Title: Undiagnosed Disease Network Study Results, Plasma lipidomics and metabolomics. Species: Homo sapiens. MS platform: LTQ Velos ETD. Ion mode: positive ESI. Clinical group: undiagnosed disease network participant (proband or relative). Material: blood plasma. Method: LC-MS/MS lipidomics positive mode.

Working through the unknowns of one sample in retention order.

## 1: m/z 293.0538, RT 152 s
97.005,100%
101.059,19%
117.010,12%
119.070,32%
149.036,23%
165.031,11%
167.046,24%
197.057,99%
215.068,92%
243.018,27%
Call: Likely inorganic or metal-containing ion. A better scan would help confirm this.

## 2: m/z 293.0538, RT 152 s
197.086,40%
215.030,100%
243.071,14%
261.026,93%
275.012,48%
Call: Likely inorganic or metal-containing ion. A better scan would help confirm this.

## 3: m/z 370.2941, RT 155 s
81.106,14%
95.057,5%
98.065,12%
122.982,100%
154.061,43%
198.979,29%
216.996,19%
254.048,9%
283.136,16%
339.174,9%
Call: Best ion formula, uncertain: C21H40NO4+. A better scan would help confirm this. Some main peaks are unassigned, so the spectrum may be mixed.

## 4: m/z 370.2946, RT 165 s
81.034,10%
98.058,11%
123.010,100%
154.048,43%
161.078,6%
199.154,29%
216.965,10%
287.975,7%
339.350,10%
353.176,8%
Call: Best ion formula, uncertain: C21H40NO4+. A better scan would help confirm this. Some main peaks are unassigned, so the spectrum may be mixed.

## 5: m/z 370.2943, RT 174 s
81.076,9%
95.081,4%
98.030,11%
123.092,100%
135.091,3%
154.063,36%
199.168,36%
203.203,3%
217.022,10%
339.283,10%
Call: Best ion formula, uncertain: C21H40NO4+. A better scan would help confirm this.

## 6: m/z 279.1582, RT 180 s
95.085,5% C7H11+
96.077,3%
137.132,4% C10H17+
149.023,100% C8H5O3+
196.927,5%
209.129,3%
216.111,12%
220.970,13%
251.132,5%
268.221,3%
Call: C16H23O4+; most likely C16H22O4 as [M+H]+. No structure assigned. Class: Benzene and substituted derivatives.
Ranked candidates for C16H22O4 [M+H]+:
  Dibutyl phthalate, CCCCOC(=O)c1ccccc1C(=O)OCCCC (0.30)
  Diisobutyl phthalate, CC(C)COC(=O)c1ccccc1C(=O)OCC(C)C (0.11)
  MEHP, CCCCC(CC)COC(=O)c1ccccc1C(=O)O (0.08)
  Octyl hydrogen phthalate, CCCCCCCCOC(=O)c1ccccc1C(=O)O (0.05)
  none of these (0.46)

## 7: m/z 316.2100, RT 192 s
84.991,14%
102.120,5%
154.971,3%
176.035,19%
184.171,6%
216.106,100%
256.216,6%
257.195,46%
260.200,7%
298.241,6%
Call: Best ion formula, uncertain: C16H30NO5+. A better scan would help confirm this. Some main peaks are unassigned, so the spectrum may be mixed.

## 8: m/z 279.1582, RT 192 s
95.085,6% C7H11+
109.100,5% C8H13+
137.133,3%
149.023,100% C8H5O3+
162.929,3%
196.926,4%
220.888,5%
220.970,16%
229.924,4%
261.222,6%
Call: C16H23O4+; most likely C16H22O4 as [M+H]+. No structure assigned. Class: Benzene and substituted derivatives.
Ranked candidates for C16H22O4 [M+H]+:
  Dibutyl phthalate, CCCCOC(=O)c1ccccc1C(=O)OCCCC (0.30)
  Diisobutyl phthalate, CC(C)COC(=O)c1ccccc1C(=O)OCC(C)C (0.11)
  MEHP, CCCCC(CC)COC(=O)c1ccccc1C(=O)O (0.08)
  Octyl hydrogen phthalate, CCCCCCCCOC(=O)c1ccccc1C(=O)O (0.05)
  none of these (0.46)
